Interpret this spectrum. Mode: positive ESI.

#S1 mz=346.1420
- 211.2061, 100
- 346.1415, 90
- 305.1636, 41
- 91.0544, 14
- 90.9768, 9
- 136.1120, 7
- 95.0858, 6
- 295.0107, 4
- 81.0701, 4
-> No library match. No confident formula. Retention 10.0 min.

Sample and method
Instrument: Q-Exactive
Study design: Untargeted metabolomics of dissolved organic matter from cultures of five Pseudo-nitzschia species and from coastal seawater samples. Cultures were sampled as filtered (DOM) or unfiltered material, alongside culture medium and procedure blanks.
Run type: blank
Dataset: Pseudonitzschia Metabolomes
